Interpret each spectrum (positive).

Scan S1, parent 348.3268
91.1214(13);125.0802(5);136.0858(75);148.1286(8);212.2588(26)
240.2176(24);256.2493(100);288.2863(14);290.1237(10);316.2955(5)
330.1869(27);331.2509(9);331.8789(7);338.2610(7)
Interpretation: Ion formula probably C23H42NO+. This scan alone may not settle the call. Much of the strong signal is not assigned to this ion. RT = 333 s

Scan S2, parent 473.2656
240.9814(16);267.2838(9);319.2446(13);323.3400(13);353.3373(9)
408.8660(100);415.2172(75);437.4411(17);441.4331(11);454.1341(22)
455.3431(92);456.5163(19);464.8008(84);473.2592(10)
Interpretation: Ion formula probably C26H37N2O6+. This scan alone may not settle the call. Much of the strong signal is not assigned to this ion. RT = 318 s

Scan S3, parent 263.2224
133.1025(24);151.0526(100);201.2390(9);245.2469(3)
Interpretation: Ion formula C14H31O4+; adduct and structure open. This scan alone may not settle the call. Much of the strong signal is not assigned to this ion. RT = 304 s

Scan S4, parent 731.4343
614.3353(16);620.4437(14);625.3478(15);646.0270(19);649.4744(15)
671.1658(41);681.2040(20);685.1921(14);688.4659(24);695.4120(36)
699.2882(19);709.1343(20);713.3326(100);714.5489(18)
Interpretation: Ion formula probably C36H63N2O13+. Another ion of the same compound would help confirm this. Much of the strong signal is not assigned to this ion. RT = 281 s

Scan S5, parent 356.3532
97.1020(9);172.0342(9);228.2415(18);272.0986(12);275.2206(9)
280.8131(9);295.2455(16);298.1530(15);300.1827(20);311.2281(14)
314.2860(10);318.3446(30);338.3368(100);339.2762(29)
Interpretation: Ion formula probably C22H46NO2+. Much of the strong signal is not assigned to this ion. RT = 263 s

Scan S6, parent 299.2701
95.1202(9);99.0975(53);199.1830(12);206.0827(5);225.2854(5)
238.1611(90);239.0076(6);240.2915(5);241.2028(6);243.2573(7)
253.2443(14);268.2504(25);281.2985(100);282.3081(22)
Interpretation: Ion formula probably C17H35N2O2+. This scan alone may not settle the call. Much of the strong signal is not assigned to this ion. RT = 337 s

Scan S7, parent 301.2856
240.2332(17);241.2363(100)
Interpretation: Ion C17H37N2O2+, likely [M+H]+ of C17H36N2O2; structure open. Much of the strong signal is not assigned to this ion. RT = 311 s

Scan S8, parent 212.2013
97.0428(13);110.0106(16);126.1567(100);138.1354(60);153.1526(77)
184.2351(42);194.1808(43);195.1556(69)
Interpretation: Ion C13H26NO+, likely [M+H]+ of C13H25NO; structure open. Much of the strong signal is not assigned to this ion. RT = 321 s

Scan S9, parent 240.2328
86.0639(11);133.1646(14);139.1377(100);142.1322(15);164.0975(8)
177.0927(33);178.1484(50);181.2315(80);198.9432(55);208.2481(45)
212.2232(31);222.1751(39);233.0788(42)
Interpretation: Ion formula probably C15H30NO+. This scan alone may not settle the call. Much of the strong signal is not assigned to this ion. RT = 327 s

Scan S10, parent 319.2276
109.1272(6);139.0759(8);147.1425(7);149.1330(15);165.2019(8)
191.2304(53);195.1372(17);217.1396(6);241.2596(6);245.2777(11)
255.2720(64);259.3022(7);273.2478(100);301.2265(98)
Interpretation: Ion formula probably C20H31O3+. Much of the strong signal is not assigned to this ion. RT = 269 s

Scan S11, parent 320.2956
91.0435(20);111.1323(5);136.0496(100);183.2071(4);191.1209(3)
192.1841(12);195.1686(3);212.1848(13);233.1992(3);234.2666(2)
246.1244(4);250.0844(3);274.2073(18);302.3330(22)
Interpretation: Ion formula probably C21H38NO+. This scan alone may not settle the call. Much of the strong signal is not assigned to this ion. RT = 280 s

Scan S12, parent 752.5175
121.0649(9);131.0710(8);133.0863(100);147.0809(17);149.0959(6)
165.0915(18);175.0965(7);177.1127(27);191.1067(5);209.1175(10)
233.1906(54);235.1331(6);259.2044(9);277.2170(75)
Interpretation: Tentatively CC(C)(C)CC(C)(C)c1ccc(OCCOCCOCCOCCOCCOCCOCCOCCOCCOCCOCCOCCO)cc1 or a related isomer (C38H70O13, [M+NH4]+). Confidence 0.51. RT = 338 s.
Assigned peaks: m/z 121.0649 C8H9O+; m/z 131.0710 C6H11O3+; m/z 133.0863 C6H13O3+; m/z 147.0809 C10H11O+; m/z 149.0959 C10H13O+; m/z 165.0915 C10H13O2+; m/z 175.0965 C8H15O4+; m/z 177.1127 C8H17O4+; m/z 191.1067 C12H15O2+; m/z 209.1175 C12H17O3+; m/z 233.1906 C16H25O+; m/z 235.1331 C14H19O3+; m/z 277.2170 C18H29O2+
Chance of each structure for C38H70O13 [M+NH4]+: 0.42 CC(C)(C)CC(C)(C)c1ccc(OCCOCCOCCOCCOCCOCCOCCOCCOCCOCCOCCOCCO)cc1; 0.17 CCCCCCCCc1ccc(OCCOCCOCCOCCOCCOCCOCCOCCOCCOCCOCCOCCO)cc1; 0.41 other

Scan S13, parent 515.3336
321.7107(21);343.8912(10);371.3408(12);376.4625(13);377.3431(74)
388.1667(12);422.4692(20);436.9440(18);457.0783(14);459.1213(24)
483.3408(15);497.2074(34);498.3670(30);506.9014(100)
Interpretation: Ion formula probably C26H47N2O8+. Another ion of the same compound would help confirm this. Much of the strong signal is not assigned to this ion. RT = 316 s

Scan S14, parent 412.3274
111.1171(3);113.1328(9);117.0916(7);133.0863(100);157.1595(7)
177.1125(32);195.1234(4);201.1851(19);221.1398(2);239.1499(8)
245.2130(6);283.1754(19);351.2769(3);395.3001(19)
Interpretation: [M+NH4]+ of C20H42O7; best candidate, uncertain: CCCCCCCCOCCOCCOCCOCCOCCOCCO. Likely class: Organooxygen compounds. Confidence 0.54. RT = 282 s.
Assigned peaks: m/z 113.1328 C8H17+; m/z 117.0916 C6H13O2+; m/z 133.0863 C6H13O3+; m/z 157.1595 C10H21O+; m/z 177.1125 C8H17O4+; m/z 195.1234 C8H19O5+; m/z 201.1851 C12H25O2+; m/z 239.1499 C10H23O6+; m/z 283.1754 C12H27O7+; m/z 395.3001 C20H43O7+ (NH3 lost)
Chance of each structure for C20H42O7 [M+NH4]+: 0.54 CCCCCCCCOCCOCCOCCOCCOCCOCCO; 0.46 other

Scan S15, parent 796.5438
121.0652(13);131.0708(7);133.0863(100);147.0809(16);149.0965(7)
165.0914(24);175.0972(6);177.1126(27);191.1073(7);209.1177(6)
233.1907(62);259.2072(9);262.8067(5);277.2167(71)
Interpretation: Ion C40H78NO14+, likely [M+NH4]+ of C40H74O14; structure open. Confidence 0.89. RT = 335 s.
Assigned peaks: m/z 121.0652 C8H9O+; m/z 131.0708 C6H11O3+; m/z 133.0863 C6H13O3+; m/z 147.0809 C10H11O+; m/z 149.0965 C10H13O+; m/z 165.0914 C10H13O2+; m/z 175.0972 C8H15O4+; m/z 177.1126 C8H17O4+; m/z 191.1073 C12H15O2+; m/z 209.1177 C12H17O3+; m/z 233.1907 C16H25O+; m/z 259.2072 C18H27O+; m/z 277.2167 C18H29O2+
Chance of each structure for C40H74O14 [M+NH4]+: 0.46 Triton X-100.13, CC(C)(C)CC(C)(C)c1ccc(OCCOCCOCCOCCOCCOCCOCCOCCOCCOCCOCCOCCOCCO)cc1; 0.13 CCCCCCCCc1ccc(OCCOCCOCCOCCOCCOCCOCCOCCOCCOCCOCCOCCOCCO)cc1; 0.41 other

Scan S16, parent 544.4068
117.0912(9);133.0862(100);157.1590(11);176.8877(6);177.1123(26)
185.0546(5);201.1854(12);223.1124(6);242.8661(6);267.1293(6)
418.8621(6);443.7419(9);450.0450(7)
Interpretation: [M+NH4]+ of C26H54O10; best candidate, uncertain: CCCCCCCCOCCOCCOCCOCCOCCOCCOCCOCCOCCO. Likely class: Organooxygen compounds. Confidence 0.52. RT = 266 s.
Assigned peaks: m/z 117.0912 C6H13O2+; m/z 133.0862 C6H13O3+; m/z 157.1590 C10H21O+; m/z 177.1123 C8H17O4+; m/z 201.1854 C12H25O2+; m/z 223.1124 C16H15O+
Chance of each structure for C26H54O10 [M+NH4]+: 0.52 CCCCCCCCOCCOCCOCCOCCOCCOCCOCCOCCOCCO; 0.06 CCCCC(CC)COCCOCCOCCOCCOCCOCCOCCOCCOCCO; 0.42 other

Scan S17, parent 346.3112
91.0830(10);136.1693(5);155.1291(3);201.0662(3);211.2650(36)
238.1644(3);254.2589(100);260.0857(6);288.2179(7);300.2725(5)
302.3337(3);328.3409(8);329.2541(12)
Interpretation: Ion formula probably C23H40NO+. This scan alone may not settle the call. RT = 305 s

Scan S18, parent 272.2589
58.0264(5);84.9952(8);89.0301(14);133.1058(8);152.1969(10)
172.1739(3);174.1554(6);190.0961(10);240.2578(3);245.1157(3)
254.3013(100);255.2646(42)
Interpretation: Ion formula C16H34NO2+; adduct and structure open. Much of the strong signal is not assigned to this ion. RT = 283 s

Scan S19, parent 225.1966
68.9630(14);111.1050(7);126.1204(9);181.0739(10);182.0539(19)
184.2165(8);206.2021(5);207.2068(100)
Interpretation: Ion C13H25N2O+, likely [M+H]+ of C13H24N2O; structure open. Much of the strong signal is not assigned to this ion. RT = 265 s

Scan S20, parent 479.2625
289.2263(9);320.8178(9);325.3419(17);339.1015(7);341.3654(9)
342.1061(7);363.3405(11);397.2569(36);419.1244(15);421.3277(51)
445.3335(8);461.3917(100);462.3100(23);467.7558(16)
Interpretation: Ion formula C24H40NaO8+; adduct and structure open. Another ion of the same compound would help confirm this. Much of the strong signal is not assigned to this ion. RT = 286 s

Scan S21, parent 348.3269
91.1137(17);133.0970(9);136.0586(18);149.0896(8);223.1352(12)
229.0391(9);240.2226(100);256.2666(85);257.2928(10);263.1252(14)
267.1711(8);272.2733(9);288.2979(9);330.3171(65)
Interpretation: Ion formula probably C23H42NO+. Much of the strong signal is not assigned to this ion. RT = 310 s

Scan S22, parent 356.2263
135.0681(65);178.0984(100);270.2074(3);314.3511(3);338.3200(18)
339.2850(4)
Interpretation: Ion formula probably C19H34NO3S+. This scan alone may not settle the call. Confidence 0.73. RT = 337 s.
Assigned peaks: m/z 135.0681 C8H9NO+•; m/z 178.0984 C11H14O2+•

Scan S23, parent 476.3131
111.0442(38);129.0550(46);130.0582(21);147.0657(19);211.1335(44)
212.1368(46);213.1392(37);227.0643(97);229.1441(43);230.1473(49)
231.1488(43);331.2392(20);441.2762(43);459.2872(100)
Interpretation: Mass differences fit NH3 to 459.2872, H2O + NH3 to 441.2762. Fragments with one fitting formula: 147.0657 C6H11O4+, 129.0550 C6H9O3+, 111.0442 C6H7O2+. RT = 293 s

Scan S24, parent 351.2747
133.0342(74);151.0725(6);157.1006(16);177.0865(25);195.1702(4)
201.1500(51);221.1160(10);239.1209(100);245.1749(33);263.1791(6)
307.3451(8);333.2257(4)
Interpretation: Ion formula C18H39O6+; adduct and structure open. This scan alone may not settle the call. Much of the strong signal is not assigned to this ion. RT = 289 s

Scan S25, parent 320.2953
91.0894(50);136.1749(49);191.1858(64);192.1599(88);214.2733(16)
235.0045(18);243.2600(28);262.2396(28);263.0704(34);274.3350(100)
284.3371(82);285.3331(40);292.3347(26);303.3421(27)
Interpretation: Ion formula probably C21H38NO+. This scan alone may not settle the call. Much of the strong signal is not assigned to this ion. RT = 300 s

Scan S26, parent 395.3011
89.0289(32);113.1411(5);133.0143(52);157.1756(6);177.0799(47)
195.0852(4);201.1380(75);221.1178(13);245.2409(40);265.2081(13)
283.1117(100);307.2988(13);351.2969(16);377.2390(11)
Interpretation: Ion formula probably C20H43O7+. This scan alone may not settle the call. Much of the strong signal is not assigned to this ion. RT = 286 s

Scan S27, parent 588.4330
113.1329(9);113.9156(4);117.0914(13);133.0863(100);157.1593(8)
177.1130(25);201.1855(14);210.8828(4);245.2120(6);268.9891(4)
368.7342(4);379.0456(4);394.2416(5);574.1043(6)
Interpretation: [M+NH4]+ of C28H58O11; best candidate, uncertain: CCCCCCCCOCCOCCOCCOCCOCCOCCOCCOCCOCCOCCO. Likely class: Organooxygen compounds. Confidence 0.59. RT = 264 s.
Assigned peaks: m/z 113.1329 C8H17+; m/z 117.0914 C6H13O2+; m/z 133.0863 C6H13O3+; m/z 157.1593 C10H21O+; m/z 177.1130 C8H17O4+; m/z 201.1855 C12H25O2+; m/z 245.2120 C14H29O3+
Chance of each structure for C28H58O11 [M+NH4]+: 0.59 CCCCCCCCOCCOCCOCCOCCOCCOCCOCCOCCOCCOCCO; 0.05 CCCCC(CC)COCCOCCOCCOCCOCCOCCOCCOCCOCCOCCO; 0.36 other

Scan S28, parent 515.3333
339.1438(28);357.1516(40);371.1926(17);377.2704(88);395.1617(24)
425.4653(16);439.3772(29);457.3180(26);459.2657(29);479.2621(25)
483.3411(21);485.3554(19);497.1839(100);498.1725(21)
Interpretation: Ion formula probably C26H47N2O8+. Another ion of the same compound would help confirm this. RT = 283 s

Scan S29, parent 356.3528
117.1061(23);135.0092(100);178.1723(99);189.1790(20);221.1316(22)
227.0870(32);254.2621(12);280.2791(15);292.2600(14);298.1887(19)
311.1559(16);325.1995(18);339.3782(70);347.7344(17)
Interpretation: Ion formula probably C22H46NO2+. Much of the strong signal is not assigned to this ion. RT = 326 s

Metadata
Source: Homo sapiens
Instrument: LTQ Orbitrap Velos
Preparation in this study: Bligh-Dyer chloroform/methanol/water extraction with internal standards; reverse-phase CSH C18 LC-MS/MS on Velos Orbitrap, positive mode, 34 min gradient.
Run details: strain: HEK293T; material: cells; time: 48 h; treatment: viral protein N plasmid
Study: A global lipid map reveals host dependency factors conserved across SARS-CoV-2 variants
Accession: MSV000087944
